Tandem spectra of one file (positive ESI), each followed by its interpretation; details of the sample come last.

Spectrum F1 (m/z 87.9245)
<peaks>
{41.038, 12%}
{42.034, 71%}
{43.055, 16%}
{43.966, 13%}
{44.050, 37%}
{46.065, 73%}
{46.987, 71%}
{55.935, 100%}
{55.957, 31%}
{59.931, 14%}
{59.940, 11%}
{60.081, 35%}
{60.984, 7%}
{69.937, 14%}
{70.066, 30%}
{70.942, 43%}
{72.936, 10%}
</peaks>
Formula: undetermined. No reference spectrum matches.

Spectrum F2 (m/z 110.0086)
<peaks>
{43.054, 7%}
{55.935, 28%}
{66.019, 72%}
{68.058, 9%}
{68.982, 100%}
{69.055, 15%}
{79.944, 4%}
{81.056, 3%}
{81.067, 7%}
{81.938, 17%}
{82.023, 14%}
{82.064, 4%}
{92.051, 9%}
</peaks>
Likely inorganic or metal-containing ion.

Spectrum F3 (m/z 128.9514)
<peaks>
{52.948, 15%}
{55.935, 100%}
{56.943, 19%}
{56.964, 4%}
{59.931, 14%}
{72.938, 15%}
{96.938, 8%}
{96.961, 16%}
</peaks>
Likely inorganic or metal-containing ion.

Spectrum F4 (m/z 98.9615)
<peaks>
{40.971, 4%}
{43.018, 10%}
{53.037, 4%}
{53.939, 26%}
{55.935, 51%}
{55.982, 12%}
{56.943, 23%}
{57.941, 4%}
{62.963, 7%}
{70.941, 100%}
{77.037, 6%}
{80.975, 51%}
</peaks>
Likely inorganic or metal-containing ion.

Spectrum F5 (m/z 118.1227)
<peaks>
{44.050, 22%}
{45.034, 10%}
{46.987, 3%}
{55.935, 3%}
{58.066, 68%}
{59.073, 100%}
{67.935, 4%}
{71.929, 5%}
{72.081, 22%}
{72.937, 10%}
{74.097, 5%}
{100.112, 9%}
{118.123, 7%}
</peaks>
Likely N,N-Diethylethanolamine, CCN(CC)CCO (C6H15NO, [M+H]+). Likely class: Organonitrogen compounds.
Structure candidates for C6H15NO [M+H]+, most likely first: N,N-Diethylethanolamine, CCN(CC)CCO, p=0.79 | other, p=0.21
Peaks: 45.034 C2H5O+ (C4H11N lost) | 58.066 C3H8N+ (C3H8O lost) | 72.081 C4H10N+ (C2H6O lost) | 74.097 C4H12N+ (C2H4O lost) | 100.112 C6H14N+ (H2O lost) | 118.123 precursor

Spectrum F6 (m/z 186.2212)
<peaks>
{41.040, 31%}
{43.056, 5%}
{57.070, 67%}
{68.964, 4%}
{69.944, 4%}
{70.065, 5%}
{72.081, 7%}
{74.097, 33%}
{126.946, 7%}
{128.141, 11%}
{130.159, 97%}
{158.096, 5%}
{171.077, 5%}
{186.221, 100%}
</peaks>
Tentative composition C12H28N+. The call may need more than this one scan.
Peaks: 57.070 C4H9+ (C8H19N lost) | 72.081 C4H10N+ (C8H18 lost) | 130.159 C8H20N+ (C4H8 lost) | 186.221 precursor

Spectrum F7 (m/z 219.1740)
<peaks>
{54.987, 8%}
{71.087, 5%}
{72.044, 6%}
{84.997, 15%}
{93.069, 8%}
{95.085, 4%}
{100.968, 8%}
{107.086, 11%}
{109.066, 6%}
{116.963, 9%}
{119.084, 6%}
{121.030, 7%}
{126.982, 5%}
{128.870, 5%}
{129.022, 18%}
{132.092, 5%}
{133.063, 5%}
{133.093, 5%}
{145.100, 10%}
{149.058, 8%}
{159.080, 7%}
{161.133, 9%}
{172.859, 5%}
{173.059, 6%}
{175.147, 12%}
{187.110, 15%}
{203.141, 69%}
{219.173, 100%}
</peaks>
Tentative composition C15H23O+.

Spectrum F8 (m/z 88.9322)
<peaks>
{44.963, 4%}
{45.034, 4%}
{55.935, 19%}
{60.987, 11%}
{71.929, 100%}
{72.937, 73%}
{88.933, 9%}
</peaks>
Likely inorganic or metal-containing ion.

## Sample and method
Species: Homo sapiens
Acquired on: 6545 Q-TOF LC/MS
Project: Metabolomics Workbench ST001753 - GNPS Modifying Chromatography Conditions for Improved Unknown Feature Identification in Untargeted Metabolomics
